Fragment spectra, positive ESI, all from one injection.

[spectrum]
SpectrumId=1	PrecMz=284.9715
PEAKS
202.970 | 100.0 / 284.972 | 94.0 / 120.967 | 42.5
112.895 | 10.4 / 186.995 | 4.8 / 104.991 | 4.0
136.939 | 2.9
Reads as inorganic or metal-containing ion. Estimated probability 0.80. Retention time: 0.4 min.

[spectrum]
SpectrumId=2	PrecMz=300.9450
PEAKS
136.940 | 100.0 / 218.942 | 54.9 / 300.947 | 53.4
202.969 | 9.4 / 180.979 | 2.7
Reads as inorganic or metal-containing ion. Estimated probability 0.80. Retention time: 0.4 min.

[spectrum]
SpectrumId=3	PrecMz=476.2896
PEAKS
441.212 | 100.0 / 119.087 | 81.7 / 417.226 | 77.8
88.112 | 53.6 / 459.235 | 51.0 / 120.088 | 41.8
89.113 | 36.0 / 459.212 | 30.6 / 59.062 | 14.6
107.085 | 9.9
Small ions: 119.087 C9H11+, 88.112 C5H14N+. Formula: undetermined. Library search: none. Retention time: 0.6 min.

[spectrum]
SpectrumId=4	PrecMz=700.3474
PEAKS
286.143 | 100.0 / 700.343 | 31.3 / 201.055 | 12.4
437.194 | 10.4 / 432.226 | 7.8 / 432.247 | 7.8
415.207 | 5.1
Candidate ion formulas, none certain: C34H55NO12P+ (100% of fragment height); C41H50NO9+ (100% of fragment height). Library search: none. Retention time: 0.7 min.

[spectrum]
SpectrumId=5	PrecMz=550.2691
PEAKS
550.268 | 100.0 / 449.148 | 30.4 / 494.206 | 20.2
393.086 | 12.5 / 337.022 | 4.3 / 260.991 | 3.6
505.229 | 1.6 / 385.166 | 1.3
Precursor loses C4H8 to 494.206. Candidate ion formulas, none certain: C25H44NO10S+ (94% of fragment height). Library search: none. Retention time: 0.9 min.

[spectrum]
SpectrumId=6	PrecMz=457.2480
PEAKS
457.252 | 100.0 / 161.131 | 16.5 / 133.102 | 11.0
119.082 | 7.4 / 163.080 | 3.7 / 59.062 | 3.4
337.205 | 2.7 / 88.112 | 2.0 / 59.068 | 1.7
Small ions: 133.102 C10H13+, 88.112 C5H14N+. Formula: undetermined. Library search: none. Retention time: 1.0 min.

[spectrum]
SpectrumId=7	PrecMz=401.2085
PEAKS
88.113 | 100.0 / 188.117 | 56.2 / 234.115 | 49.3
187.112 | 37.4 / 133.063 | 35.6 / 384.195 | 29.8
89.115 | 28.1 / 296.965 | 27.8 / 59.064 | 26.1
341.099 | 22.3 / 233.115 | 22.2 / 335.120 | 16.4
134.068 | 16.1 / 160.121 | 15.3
Small ions: 88.113 C5H14N+. Formula: undetermined. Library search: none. Retention time: 1.0 min.

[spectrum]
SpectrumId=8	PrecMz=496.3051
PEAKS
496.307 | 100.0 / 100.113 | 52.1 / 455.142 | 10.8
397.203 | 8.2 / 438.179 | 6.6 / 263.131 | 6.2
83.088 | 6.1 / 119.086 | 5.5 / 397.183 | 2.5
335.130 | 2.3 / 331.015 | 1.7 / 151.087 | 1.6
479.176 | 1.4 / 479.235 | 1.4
Small ions: 119.086 C9H11+, 100.113 C6H14N+. Candidate ion formulas, none certain: C30H42NO5+ (44% of fragment height). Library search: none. Retention time: 1.2 min.

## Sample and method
Source: Homo sapiens
Sample: material: white adipose tissue; method: positive ion mode; treatment: vehicle control (untreated)
Project: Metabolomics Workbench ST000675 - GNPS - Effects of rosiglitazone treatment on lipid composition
